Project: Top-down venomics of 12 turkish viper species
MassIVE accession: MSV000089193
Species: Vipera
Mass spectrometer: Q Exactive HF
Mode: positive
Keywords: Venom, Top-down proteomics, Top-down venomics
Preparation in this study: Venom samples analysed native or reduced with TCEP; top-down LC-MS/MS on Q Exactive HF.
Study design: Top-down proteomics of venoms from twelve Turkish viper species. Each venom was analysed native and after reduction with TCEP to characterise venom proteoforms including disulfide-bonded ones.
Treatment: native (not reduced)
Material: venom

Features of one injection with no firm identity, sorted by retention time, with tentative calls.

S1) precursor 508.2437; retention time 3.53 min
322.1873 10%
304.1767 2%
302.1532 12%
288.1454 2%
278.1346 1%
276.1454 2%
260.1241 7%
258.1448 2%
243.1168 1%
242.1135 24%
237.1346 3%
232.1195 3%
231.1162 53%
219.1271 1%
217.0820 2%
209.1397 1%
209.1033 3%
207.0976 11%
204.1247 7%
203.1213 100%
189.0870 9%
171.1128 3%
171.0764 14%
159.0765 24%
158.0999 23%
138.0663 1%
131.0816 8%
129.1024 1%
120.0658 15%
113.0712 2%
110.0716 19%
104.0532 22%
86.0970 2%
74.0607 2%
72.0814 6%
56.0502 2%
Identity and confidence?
Small ions: 171.0764 C7H11N2O3+, 159.0765 C6H11N2O3+, 131.0816 C5H11N2O2+, 120.0658 C4H10NO3+, 110.0716 C5H8N3+, 72.0814 C4H10N+. Often a marker: 110.0716 (histidine immonium); isomers are possible. No formula scored well. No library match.

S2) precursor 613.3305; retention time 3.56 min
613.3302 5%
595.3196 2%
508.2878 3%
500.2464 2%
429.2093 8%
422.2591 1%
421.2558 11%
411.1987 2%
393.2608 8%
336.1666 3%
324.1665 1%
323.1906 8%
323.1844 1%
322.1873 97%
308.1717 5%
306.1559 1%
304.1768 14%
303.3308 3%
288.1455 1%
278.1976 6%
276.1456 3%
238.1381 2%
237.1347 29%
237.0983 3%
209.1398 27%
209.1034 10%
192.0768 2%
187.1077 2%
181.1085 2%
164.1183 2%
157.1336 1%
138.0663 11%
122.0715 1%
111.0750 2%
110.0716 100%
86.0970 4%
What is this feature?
Small ions: 138.0663 C6H8N3O+, 110.0716 C5H8N3+. Often a marker: 110.0716 (histidine immonium); isomers are possible. No formula scored well. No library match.

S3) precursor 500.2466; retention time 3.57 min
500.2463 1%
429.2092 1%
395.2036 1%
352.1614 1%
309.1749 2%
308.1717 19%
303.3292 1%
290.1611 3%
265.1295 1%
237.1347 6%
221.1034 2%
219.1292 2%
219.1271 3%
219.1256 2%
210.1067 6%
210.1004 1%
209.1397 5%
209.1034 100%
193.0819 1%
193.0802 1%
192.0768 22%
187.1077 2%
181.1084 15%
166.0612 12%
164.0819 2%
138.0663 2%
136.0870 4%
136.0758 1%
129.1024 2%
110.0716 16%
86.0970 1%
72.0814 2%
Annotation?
Small ions: 166.0612 C7H8N3O2+, 110.0716 C5H8N3+. Often a marker: 110.0716 (histidine immonium); isomers are possible. No formula scored well. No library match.

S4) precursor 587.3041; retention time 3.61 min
474.2195 3%
374.1751 7%
373.1717 70% <C15H25N4O7+>
356.1451 4%
355.1610 8% <C14H27O10+>
340.0700 2%
312.0754 4%
303.3297 8%
276.1190 18%
259.1119 3%
258.1085 36% <C10H16N3O5+>
241.0820 12% <C10H13N2O5+>
240.0979 6% <C10H14N3O4+>
228.1060 10%
227.1027 94% <C10H15N2O4+>
223.0713 3%
219.1311 8%
219.1289 18%
219.1274 13%
219.1262 6%
215.1392 5% <C10H19N2O3+>
209.0921 7% <C10H13N2O3+>
200.1113 3%
199.1078 56% <C9H15N2O3+>
187.1444 7% <C9H19N2O2+>
181.0973 2%
155.0815 2%
147.0765 59% <C5H11N2O3+>
142.1228 3%
130.0500 13% <C5H8NO3+>
129.1024 3%
110.0716 3%
86.0970 11% <C5H12N+>
84.0449 3%
74.0971 3%
70.0658 100% <C4H8N+>
Annotation?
Ion formula probably C25H43N6O10+. Confidence 0.54.

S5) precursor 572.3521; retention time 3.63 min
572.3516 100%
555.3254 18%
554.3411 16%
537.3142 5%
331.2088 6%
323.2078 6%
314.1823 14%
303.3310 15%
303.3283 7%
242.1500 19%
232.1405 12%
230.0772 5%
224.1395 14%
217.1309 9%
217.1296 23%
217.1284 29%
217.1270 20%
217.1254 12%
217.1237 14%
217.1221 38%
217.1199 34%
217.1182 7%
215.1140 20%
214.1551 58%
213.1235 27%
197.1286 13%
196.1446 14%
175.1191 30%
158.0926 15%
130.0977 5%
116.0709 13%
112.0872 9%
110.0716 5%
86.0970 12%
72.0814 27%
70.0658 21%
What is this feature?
Small ions: 158.0926 C6H12N3O2+, 130.0977 C5H12N3O+, 116.0709 C5H10NO2+, 112.0872 C5H10N3+, 110.0716 C5H8N3+, 86.0970 C5H12N+, 72.0814 C4H10N+, 70.0658 C4H8N+. Often a marker: 86.0970 (leucine or isoleucine immonium), 70.0658 (proline immonium); isomers are possible. No formula scored well. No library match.

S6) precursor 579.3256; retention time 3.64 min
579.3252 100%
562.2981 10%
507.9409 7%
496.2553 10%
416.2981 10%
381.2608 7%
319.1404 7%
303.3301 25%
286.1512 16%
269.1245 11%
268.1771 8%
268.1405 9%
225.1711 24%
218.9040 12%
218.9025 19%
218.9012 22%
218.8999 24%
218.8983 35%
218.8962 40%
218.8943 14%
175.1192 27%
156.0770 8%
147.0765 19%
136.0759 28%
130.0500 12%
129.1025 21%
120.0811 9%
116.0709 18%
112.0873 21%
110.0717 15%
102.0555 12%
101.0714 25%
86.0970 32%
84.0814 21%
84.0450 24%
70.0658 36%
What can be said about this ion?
Small ions: 156.0770 C6H10N3O2+, 147.0765 C5H11N2O3+, 136.0759 C8H10NO+, 130.0500 C5H8NO3+, 129.1025 C6H13N2O+, 120.0811 C8H10N+, 116.0709 C5H10NO2+, 112.0873 C5H10N3+, 110.0717 C5H8N3+, 102.0555 C4H8NO2+, 101.0714 C4H9N2O+, 86.0970 C5H12N+, 84.0814 C5H10N+, 84.0450 C4H6NO+, 70.0658 C4H8N+. Often a marker: 136.0759 (tyrosine immonium), 120.0811 (phenylalanine immonium), 110.0717 (histidine immonium); isomers are possible. No formula scored well. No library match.

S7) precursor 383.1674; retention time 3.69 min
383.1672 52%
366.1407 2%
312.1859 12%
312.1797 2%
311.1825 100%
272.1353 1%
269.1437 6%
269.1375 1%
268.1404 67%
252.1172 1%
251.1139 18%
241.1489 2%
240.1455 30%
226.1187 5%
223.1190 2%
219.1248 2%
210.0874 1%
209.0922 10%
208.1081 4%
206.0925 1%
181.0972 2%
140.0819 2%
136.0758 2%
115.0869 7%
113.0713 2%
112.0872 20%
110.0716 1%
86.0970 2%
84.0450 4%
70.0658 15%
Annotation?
Small ions: 115.0869 C5H11N2O+, 112.0872 C5H10N3+, 70.0658 C4H8N+. Tentative formulas, best first: C15H23N6O6+ (71% of fragment height); C14H27N2O10+ (71% of fragment height). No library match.

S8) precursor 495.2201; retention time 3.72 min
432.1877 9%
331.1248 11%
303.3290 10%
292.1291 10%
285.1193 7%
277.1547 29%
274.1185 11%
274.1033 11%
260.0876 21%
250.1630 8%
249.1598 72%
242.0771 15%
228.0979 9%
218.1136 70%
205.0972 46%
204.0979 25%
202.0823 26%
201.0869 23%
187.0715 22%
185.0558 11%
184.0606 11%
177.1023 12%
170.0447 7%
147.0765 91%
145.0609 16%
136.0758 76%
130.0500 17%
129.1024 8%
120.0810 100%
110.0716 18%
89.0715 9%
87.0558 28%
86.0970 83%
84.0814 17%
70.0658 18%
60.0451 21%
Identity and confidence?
Small ions: 147.0765 C5H11N2O3+, 145.0609 C5H9N2O3+, 130.0500 C5H8NO3+, 129.1024 C6H13N2O+, 120.0810 C8H10N+, 110.0716 C5H8N3+, 89.0715 C3H9N2O+, 87.0558 C3H7N2O+, 86.0970 C5H12N+, 84.0814 C5H10N+, 70.0658 C4H8N+, 60.0451 C2H6NO+. Often a marker: 120.0810 (phenylalanine immonium), 110.0716 (histidine immonium), 84.0814 (lysine or pipecolate immonium); isomers are possible. Tentative formulas, best first: C21H31N6O8+ (100% of fragment height). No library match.

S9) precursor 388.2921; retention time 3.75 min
388.2917 9% <C18H38N5O4+ (precursor)>
356.1387 2%
319.1612 3%
308.1176 6%
291.0951 7%
275.2078 3%
268.1405 4%
260.1969 11% <C12H26N3O3+>
257.1973 5% <C12H25N4O2+>
247.1442 2%
243.1704 4% <C12H23N2O3+>
240.1707 2%
225.0983 9%
222.1603 2%
218.1022 3%
218.1010 3%
218.0782 5%
218.0760 3%
191.0850 2%
147.1129 4% <C6H15N2O2+>
143.0816 4% <C6H11N2O2+>
136.0759 4%
134.0449 4%
130.1058 3%
129.1024 90% <C6H13N2O+>
120.0810 2%
110.0716 28% <C5H8N3+>
101.1078 8% <C5H13N2+>
88.0399 2%
86.0970 5% <C5H12N+>
85.0847 3%
84.0813 100% <C5H10N+>
74.0607 10% <C3H8NO+>
72.0814 20% <C4H10N+>
61.0114 6%
56.0502 2%
Which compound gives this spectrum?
Ion formula probably C18H38N5O4+. Confidence 0.57.
Candidates for C18H37N5O4 [M+H]+, with the chance of each: Lys-Lys-Leu, CC(C)CC(NC(=O)C(CCCCN)NC(=O)C(N)CCCCN)C(=O)O: 0.19 | Lys-Lys-Ile, CCC(C)C(NC(=O)C(CCCCN)NC(=O)C(N)CCCCN)C(=O)O: 0.07 | lysylisoleucyllysine, CCC(C)C(NC(=O)C(N)CCCCN)C(=O)NC(CCCCN)C(=O)O: 0.05 | lysylleucyllysine, CC(C)CC(NC(=O)C(N)CCCCN)C(=O)NC(CCCCN)C(=O)O: 0.04 | something else: 0.65

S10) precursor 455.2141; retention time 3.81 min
303.3313 2%
303.3288 2%
298.9685 2%
256.1292 22% <C11H18N3O4+>
254.1215 4%
253.1183 26% <C12H17N2O4+>
219.1242 2%
219.1215 12%
219.1199 6%
213.1234 2%
212.1031 5% <C9H14N3O3+>
211.1078 2%
207.1128 7% <C11H15N2O2+>
203.1027 21% <C8H15N2O4+>
186.0955 7%
185.0922 100% <C8H13N2O3+>
184.1082 6% <C8H14N3O2+>
183.0848 3%
182.0813 58% <C9H12NO3+>
175.1078 42% <C7H15N2O3+>
173.0921 10% <C7H13N2O3+>
165.0547 4%
159.0765 7% <C6H11N2O3+>
157.0972 14% <C7H13N2O2+>
155.0816 3%
145.0972 10% <C6H13N2O2+>
141.0660 5% <C6H9N2O2+>
136.0758 5% <C8H10NO+>
130.0864 35% <C6H12NO2+>
129.1025 3%
112.0760 4%
110.0716 4%
86.0970 2%
84.0450 2%
74.0607 10% <C3H8NO+>
70.0658 4%
Which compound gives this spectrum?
Ion formula probably C20H31N4O8+. The call may need more than this one scan. Confidence 0.56.
Candidates for C20H32N4O9 [M+H-H2O]+, with the chance of each: CC(C)C(NC(=O)C1CCCN1C(=O)C(CCC(=O)O)NC(=O)C(N)CCC(=O)O)C(=O)O (in silico): 0.10 | something else: 0.90

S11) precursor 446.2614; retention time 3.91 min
446.2610 3% <C19H36N5O7+ (precursor)>
359.0284 2%
333.1768 8% <C13H25N4O6+>
313.2234 3%
295.2130 1%
243.1897 1%
242.1864 12% <C12H24N3O2+>
228.1344 6% <C10H18N3O3+>
225.1599 2%
219.1190 2%
200.1395 2%
197.1649 2%
182.1290 1%
167.0556 1%
155.1180 1%
130.1058 5%
129.1024 100% <C6H13N2O+>
110.0717 2%
101.1078 1%
91.0579 4%
86.0970 8% <C5H12N+>
84.0814 11% <C5H10N+>
73.0474 1%
What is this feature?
Ion formula probably C19H36N5O7+. The call may need more than this one scan. Confidence 0.61.

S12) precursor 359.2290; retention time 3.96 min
246.1449 4% <C10H20N3O4+>
229.1184 2%
227.1755 5% <C12H23N2O2+>
200.1839 6%
199.1806 42% <C11H23N2O+>
187.1442 1%
175.1191 1%
133.0609 17% <C4H9N2O3+>
87.1003 5%
87.0558 2%
86.0970 100% <C5H12N+>
Annotation?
Tentatively Ile-Leu-Asn, CCC(C)C(N)C(=O)NC(CC(C)C)C(=O)NC(CC(N)=O)C(=O)O or a related isomer (C16H30N4O5, [M+H]+). Likely class: Polypeptides. Confidence 0.51.
Candidates for C16H30N4O5 [M+H]+, with the chance of each: Ile-Leu-Asn, CCC(C)C(N)C(=O)NC(CC(C)C)C(=O)NC(CC(N)=O)C(=O)O: 0.11 | Leu-Leu-Asn, CC(C)CC(N)C(=O)NC(CC(C)C)C(=O)NC(CC(N)=O)C(=O)O: 0.06 | Leu-Ile-Asn, CCC(C)C(NC(=O)C(N)CC(C)C)C(=O)NC(CC(N)=O)C(=O)O: 0.05 | Ile-Ile-Asn, CCC(C)C(N)C(=O)NC(C(=O)NC(CC(N)=O)C(=O)O)C(C)CC: 0.05 | something else: 0.73

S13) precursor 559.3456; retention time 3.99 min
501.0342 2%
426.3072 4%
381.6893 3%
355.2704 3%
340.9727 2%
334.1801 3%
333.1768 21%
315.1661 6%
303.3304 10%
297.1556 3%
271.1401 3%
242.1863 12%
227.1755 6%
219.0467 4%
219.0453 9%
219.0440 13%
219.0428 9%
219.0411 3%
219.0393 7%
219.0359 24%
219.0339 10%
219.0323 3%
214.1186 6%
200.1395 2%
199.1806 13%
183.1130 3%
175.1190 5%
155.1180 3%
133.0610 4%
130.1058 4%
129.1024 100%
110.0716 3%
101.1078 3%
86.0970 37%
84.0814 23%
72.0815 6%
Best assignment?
Small ions: 129.1024 C6H13N2O+, 86.0970 C5H12N+, 84.0814 C5H10N+, 72.0815 C4H10N+. Often a marker: 86.0970 (leucine or isoleucine immonium), 84.0814 (lysine or pipecolate immonium); isomers are possible. No formula scored well. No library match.

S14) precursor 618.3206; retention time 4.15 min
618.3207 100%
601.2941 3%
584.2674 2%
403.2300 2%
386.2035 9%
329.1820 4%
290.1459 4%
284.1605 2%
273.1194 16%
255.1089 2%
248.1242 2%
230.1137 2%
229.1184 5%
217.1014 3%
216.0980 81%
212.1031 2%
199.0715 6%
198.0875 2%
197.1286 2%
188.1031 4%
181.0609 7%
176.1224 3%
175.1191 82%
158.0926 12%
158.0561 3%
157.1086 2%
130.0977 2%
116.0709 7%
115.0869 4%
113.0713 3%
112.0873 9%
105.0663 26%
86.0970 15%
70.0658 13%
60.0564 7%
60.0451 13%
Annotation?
Small ions: 158.0926 C6H12N3O2+, 116.0709 C5H10NO2+, 115.0869 C5H11N2O+, 112.0873 C5H10N3+, 105.0663 C3H9N2O2+, 86.0970 C5H12N+, 70.0658 C4H8N+, 60.0451 C2H6NO+. Often a marker: 86.0970 (leucine or isoleucine immonium), 70.0658 (proline immonium); isomers are possible. No formula scored well. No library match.

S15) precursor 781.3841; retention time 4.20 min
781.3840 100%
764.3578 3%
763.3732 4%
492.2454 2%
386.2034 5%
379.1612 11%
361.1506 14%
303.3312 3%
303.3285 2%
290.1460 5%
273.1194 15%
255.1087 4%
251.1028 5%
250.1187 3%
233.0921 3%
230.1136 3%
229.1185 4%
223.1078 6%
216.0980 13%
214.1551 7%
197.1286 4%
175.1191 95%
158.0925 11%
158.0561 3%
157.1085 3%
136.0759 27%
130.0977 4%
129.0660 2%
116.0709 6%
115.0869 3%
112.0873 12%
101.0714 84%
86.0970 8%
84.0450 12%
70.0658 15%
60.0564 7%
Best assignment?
Small ions: 158.0925 C6H12N3O2+, 136.0759 C8H10NO+, 116.0709 C5H10NO2+, 112.0873 C5H10N3+, 101.0714 C4H9N2O+, 86.0970 C5H12N+, 84.0450 C4H6NO+, 70.0658 C4H8N+. Often a marker: 136.0759 (tyrosine immonium), 70.0658 (proline immonium); isomers are possible. No formula scored well. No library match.

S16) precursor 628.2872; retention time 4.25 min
628.2873 3% <C25H42N9O8S+ (precursor)>
611.2610 2%
553.2553 6% <C23H37N8O6S+ loss of C2H5NO2>
525.2605 4%
508.2337 2%
441.1745 2%
440.2254 5%
440.1712 18%
423.1987 5%
423.1446 4%
422.2147 3%
412.1762 6%
395.1497 5%
365.1934 2%
347.1826 3%
337.1255 2%
327.1315 3%
326.1282 33%
309.1306 7%
308.1176 12%
298.1334 4%
291.1201 2%
282.1383 3%
252.1092 24%
235.0827 3%
228.1344 4% <C10H18N3O3+>
224.1143 4%
207.0878 4%
200.1395 6% <C9H18N3O2+>
195.0878 10%
178.0612 2%
167.0929 5%
155.0928 4%
138.0663 7% <C6H8N3O+>
111.0750 3%
110.0716 100% <C5H8N3+>
What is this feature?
Ion formula probably C25H42N9O8S+. Confidence 0.56.
